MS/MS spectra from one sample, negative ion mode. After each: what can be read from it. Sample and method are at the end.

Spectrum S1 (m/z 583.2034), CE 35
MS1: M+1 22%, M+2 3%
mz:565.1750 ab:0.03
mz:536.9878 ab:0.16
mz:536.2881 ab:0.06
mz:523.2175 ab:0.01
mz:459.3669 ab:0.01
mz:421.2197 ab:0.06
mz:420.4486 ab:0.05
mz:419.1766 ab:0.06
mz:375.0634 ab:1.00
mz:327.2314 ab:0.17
Best ion formula, uncertain: C27H35O14-. A better scan would help confirm this. Some main peaks are unassigned, so the spectrum may be mixed. RT 38.4 min.

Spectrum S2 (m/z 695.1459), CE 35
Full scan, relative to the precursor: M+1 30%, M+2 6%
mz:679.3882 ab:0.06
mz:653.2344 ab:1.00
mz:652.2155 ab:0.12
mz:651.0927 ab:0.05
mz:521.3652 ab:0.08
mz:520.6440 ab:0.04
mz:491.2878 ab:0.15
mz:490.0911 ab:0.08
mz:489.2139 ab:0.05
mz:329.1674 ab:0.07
Best ion formula, uncertain: C30H31O19-. A better scan would help confirm this. Some main peaks are unassigned, so the spectrum may be mixed. RT 38.4 min.

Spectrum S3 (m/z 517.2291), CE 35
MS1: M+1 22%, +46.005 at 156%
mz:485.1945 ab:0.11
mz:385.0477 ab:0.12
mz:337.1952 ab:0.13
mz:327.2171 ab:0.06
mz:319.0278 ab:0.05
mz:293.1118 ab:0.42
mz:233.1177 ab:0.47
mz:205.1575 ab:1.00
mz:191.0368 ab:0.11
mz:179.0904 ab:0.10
Best ion formula, uncertain: C24H37O12-. This ion alone may not settle the call. Some main peaks are unassigned, so the spectrum may be mixed. RT 38.4 min.

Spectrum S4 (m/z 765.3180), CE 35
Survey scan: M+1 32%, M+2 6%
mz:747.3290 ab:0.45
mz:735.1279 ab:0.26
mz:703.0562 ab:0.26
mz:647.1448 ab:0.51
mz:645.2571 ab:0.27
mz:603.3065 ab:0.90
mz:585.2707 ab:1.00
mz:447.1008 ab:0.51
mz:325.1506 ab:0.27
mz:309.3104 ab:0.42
Best ion formula, uncertain: C34H53O19-. A better scan would help confirm this. RT 38.5 min.

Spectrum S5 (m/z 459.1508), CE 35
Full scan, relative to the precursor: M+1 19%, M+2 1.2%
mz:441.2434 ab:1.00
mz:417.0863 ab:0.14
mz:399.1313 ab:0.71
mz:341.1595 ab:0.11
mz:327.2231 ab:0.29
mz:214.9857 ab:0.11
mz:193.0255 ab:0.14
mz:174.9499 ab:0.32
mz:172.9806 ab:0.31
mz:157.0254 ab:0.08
Best ion formula, uncertain: C20H27O12-. Some main peaks are unassigned, so the spectrum may be mixed. RT 38.5 min.

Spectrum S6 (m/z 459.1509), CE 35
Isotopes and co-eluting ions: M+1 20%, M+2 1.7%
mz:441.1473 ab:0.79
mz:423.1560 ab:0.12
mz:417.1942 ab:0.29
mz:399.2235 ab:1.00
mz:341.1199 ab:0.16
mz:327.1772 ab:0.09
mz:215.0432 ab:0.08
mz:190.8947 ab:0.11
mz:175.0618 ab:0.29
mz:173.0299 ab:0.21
Best ion formula, uncertain: C20H27O12-. A better scan would help confirm this. Some main peaks are unassigned, so the spectrum may be mixed. RT 38.6 min.

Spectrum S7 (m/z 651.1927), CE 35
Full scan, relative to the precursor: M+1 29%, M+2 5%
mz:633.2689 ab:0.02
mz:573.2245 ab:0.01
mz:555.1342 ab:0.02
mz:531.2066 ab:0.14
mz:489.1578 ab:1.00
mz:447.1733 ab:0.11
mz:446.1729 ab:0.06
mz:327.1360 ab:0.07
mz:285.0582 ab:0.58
Best ion formula, uncertain: C30H35O16-. RT 38.6 min.
Annotated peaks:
  489.1578 C28H25O8-

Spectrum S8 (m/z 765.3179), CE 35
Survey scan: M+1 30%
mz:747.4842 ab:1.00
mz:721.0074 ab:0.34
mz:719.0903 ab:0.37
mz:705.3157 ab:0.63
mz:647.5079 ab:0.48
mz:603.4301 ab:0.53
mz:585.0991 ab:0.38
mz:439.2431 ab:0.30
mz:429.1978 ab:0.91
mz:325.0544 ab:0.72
Best ion formula, uncertain: C34H53O19-. A better scan would help confirm this. Some main peaks are unassigned, so the spectrum may be mixed. RT 38.6 min.

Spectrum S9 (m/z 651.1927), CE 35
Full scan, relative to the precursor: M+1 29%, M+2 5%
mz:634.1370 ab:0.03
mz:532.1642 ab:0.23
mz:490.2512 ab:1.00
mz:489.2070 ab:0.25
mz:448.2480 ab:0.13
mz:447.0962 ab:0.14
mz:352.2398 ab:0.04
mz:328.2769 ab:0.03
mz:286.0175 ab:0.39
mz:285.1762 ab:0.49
Best ion formula, uncertain: C30H35O16-. A better scan would help confirm this. Some main peaks are unassigned, so the spectrum may be mixed. RT 38.6 min.

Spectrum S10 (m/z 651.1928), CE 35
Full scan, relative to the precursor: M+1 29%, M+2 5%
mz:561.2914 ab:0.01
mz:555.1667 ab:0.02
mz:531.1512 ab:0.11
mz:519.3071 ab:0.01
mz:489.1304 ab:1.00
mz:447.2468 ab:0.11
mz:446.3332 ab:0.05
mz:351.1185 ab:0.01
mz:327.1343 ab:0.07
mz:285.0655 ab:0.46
Best ion formula, uncertain: C30H35O16-. A better scan would help confirm this. Some main peaks are unassigned, so the spectrum may be mixed. RT 38.6 min.

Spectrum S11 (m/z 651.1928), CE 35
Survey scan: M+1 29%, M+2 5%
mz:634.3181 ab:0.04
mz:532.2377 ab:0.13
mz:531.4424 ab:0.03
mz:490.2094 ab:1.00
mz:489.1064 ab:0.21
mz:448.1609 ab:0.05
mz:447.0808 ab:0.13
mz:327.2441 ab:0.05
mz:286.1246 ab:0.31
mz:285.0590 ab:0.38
Best ion formula, uncertain: C30H35O16-. A better scan would help confirm this. Some main peaks are unassigned, so the spectrum may be mixed. RT 38.6 min.

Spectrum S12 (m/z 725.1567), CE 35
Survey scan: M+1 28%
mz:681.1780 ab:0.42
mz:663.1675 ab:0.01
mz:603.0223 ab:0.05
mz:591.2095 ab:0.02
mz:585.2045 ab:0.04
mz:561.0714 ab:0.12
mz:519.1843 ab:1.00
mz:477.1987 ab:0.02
Best ion formula, uncertain: C31H33O20-. A better scan would help confirm this. RT 38.6 min.

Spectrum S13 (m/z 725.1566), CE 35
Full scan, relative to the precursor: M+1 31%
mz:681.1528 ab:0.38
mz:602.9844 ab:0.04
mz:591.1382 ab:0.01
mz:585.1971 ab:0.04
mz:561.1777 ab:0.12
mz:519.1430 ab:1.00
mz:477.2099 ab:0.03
Best ion formula, uncertain: C31H33O20-. A better scan would help confirm this. Some main peaks are unassigned, so the spectrum may be mixed. RT 38.7 min.

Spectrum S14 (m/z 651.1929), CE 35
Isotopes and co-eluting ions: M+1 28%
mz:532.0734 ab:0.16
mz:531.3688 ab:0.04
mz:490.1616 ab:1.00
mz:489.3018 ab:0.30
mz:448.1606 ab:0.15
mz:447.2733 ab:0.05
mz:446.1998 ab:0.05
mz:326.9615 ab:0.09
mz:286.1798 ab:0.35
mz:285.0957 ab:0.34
Best ion formula, uncertain: C30H35O16-. A better scan would help confirm this. RT 38.7 min.
Annotated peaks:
  448.1606 C19H28O12-•
  490.1616 C28H26O8-•

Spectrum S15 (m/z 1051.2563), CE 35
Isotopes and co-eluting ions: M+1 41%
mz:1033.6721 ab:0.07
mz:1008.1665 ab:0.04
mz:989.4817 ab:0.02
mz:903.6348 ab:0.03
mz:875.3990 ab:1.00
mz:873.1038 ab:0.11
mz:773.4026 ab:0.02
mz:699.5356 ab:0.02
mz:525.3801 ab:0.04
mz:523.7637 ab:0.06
Best ion formula, uncertain: C46H51O28-. A better scan would help confirm this. Some main peaks are unassigned, so the spectrum may be mixed. RT 38.7 min.

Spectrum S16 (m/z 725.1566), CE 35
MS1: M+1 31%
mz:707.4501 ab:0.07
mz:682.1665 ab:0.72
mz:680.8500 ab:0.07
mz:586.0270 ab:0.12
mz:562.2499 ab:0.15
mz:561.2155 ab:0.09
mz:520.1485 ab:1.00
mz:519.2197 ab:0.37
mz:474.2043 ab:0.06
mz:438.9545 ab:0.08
Best ion formula, uncertain: C31H33O20-. A better scan would help confirm this. Some main peaks are unassigned, so the spectrum may be mixed. RT 38.7 min.

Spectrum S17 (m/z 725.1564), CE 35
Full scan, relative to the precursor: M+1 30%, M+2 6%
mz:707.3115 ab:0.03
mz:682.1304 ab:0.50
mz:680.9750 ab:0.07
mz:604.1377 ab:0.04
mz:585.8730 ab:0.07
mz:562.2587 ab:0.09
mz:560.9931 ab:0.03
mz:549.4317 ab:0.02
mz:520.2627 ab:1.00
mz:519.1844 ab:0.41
Best ion formula, uncertain: C31H33O20-. A better scan would help confirm this. Some main peaks are unassigned, so the spectrum may be mixed. RT 38.7 min.

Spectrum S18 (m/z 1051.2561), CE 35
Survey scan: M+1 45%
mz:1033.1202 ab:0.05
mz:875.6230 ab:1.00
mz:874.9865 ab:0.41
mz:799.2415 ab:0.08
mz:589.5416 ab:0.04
Best ion formula, uncertain: C46H51O28-. A better scan would help confirm this. Some main peaks are unassigned, so the spectrum may be mixed. RT 38.7 min.

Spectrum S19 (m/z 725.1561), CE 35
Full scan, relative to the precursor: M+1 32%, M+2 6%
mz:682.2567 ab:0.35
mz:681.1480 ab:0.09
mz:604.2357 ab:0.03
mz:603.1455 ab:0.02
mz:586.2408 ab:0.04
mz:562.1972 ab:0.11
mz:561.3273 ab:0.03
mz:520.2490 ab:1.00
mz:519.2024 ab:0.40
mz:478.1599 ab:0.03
Best ion formula, uncertain: C31H33O20-. A better scan would help confirm this. Some main peaks are unassigned, so the spectrum may be mixed. RT 38.7 min.

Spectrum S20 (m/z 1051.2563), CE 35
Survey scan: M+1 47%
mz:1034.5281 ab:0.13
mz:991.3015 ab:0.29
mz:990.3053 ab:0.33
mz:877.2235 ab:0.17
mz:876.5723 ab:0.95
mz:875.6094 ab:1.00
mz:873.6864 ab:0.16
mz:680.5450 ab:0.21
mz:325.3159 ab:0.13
Best ion formula, uncertain: C46H51O28-. A better scan would help confirm this. Some main peaks are unassigned, so the spectrum may be mixed. RT 38.8 min.

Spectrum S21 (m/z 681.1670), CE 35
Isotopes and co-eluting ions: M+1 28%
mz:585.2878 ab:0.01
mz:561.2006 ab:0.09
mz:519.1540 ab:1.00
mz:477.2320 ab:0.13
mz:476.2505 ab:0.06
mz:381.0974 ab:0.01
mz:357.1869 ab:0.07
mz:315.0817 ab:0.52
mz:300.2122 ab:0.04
Best ion formula, uncertain: C30H33O18-. A better scan would help confirm this. RT 38.8 min.

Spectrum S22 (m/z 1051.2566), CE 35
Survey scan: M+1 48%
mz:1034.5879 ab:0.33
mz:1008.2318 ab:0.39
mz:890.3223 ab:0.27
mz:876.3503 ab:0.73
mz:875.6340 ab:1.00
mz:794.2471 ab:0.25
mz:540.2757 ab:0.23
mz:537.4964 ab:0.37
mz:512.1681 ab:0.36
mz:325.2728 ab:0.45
Best ion formula, uncertain: C46H51O28-. A better scan would help confirm this. Some main peaks are unassigned, so the spectrum may be mixed. RT 38.8 min.

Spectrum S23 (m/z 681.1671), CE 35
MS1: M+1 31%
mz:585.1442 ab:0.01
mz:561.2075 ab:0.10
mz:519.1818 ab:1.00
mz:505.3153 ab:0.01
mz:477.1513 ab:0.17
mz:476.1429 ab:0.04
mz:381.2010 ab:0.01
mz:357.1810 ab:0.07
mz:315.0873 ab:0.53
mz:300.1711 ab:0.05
Best ion formula, uncertain: C30H33O18-. A better scan would help confirm this. Some main peaks are unassigned, so the spectrum may be mixed. RT 38.8 min.

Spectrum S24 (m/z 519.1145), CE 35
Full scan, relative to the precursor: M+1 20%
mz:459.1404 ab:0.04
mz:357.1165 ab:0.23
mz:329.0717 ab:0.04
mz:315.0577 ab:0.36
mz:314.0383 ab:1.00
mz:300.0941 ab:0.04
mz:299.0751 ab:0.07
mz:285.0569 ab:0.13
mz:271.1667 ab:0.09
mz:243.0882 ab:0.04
Best ion formula, uncertain: C24H23O13-. Possibly formed in the source. Some main peaks are unassigned, so the spectrum may be mixed. RT 38.8 min.

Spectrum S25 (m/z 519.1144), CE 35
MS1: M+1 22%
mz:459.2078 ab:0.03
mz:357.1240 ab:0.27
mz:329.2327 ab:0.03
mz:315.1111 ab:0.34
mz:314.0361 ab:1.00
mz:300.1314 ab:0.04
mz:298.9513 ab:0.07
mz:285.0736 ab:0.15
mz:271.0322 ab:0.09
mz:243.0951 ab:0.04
Best ion formula, uncertain: C24H23O13-. Possibly formed in the source. Some main peaks are unassigned, so the spectrum may be mixed. RT 38.8 min.

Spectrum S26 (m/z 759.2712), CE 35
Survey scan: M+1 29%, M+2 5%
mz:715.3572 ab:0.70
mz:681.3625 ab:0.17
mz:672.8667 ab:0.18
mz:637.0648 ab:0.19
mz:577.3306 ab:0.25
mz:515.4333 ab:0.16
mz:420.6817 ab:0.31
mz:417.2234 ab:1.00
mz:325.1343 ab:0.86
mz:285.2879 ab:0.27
Best ion formula, uncertain: C34H47O19-. A better scan would help confirm this. Some main peaks are unassigned, so the spectrum may be mixed. RT 38.9 min.

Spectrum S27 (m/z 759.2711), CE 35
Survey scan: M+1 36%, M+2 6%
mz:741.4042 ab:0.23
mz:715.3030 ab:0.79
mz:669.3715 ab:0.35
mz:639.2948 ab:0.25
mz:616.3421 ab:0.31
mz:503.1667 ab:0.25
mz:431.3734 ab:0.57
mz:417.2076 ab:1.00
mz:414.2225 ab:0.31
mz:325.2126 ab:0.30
Best ion formula, uncertain: C34H47O19-. A better scan would help confirm this. Some main peaks are unassigned, so the spectrum may be mixed. RT 38.9 min.

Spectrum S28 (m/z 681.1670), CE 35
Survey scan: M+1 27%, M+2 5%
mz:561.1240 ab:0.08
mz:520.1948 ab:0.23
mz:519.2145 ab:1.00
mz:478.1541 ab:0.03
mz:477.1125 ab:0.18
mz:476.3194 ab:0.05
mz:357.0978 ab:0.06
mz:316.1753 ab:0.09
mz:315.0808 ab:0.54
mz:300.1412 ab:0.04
Best ion formula, uncertain: C30H33O18-. A better scan would help confirm this. Some main peaks are unassigned, so the spectrum may be mixed. RT 38.9 min.

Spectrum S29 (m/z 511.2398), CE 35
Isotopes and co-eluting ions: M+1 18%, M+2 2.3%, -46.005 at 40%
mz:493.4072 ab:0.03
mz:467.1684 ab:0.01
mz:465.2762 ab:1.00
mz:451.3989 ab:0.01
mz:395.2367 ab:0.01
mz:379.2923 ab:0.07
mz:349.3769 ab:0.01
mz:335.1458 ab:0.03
Ion formula C22H39O13-; adduct and structure open. A better scan would help confirm this. Some main peaks are unassigned, so the spectrum may be mixed. RT 38.9 min.

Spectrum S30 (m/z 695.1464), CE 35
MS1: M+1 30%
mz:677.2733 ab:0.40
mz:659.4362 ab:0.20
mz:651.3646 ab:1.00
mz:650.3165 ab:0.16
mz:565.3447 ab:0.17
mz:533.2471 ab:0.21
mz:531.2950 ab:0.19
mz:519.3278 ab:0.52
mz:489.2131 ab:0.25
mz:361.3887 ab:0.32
Best ion formula, uncertain: C30H31O19-. Some main peaks are unassigned, so the spectrum may be mixed. RT 39.0 min.

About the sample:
Listed for the study as a whole: Petroselinum crispum, blank sample
Instrument: LTQ-FT (Thermo Fisher Scientific)
Run details: tissue: shoot; cultivar: Paramount; treatment: greenhouse grown, 15N labeled; organism: Petroselinum crispum
Dataset: LC-MS analysis of parsley
